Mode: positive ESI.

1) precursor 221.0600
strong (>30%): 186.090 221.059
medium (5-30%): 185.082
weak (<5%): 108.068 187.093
Likely formula C10H9ClN4 ([M+H]+, ion C10H10ClN4+). Confidence 0.75. RT 2.9 min.
Candidates for C10H9ClN4 [M+H]+, with the chance of each: 0.22 4-N-(6-chloropyridazin-3-yl)benzene-1,4-diamine, Nc1ccc(Nc2ccc(Cl)nn2)cc1; 0.03 Nc1ccc(Nc2nccc(Cl)n2)cc1 (in silico); 0.75 not listed
Peaks: 221.059 = C10H10ClN4+ (precursor); 186.090 = C10H10N4+•; 185.082 = C10H9N4+ (loss of HCl)

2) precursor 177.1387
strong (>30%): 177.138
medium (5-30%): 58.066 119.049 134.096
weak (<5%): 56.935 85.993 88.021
Likely formula C11H16N2 ([M+H]+, ion C11H17N2+). RT 0.9 min.

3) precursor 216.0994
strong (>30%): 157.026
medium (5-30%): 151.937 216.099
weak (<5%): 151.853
Ion formula probably C11H15NNaO2+. Confidence 0.54. RT 2.4 min.
Peaks: 216.099 = C11H15NNaO2+ (precursor); 157.026 = C8H6NaO2+ (loss of C3H9N)

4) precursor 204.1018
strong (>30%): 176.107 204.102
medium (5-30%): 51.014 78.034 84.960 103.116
Likely formula C12H13NO2 ([M+H]+, ion C12H14NO2+). Confidence 0.72. RT 0.9 min.
Peaks: 204.102 = C12H14NO2+ (precursor); 176.107 = C11H14NO+ (loss of CO); 78.034 = C5H4N+

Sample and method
Source: Rattus
Mass spectrometer: Q Exactive
Preparation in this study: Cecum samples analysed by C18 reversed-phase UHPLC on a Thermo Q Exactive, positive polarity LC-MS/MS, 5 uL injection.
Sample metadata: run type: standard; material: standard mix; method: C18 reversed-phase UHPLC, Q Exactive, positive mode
Title: SEED - Rat Cecum
Accession: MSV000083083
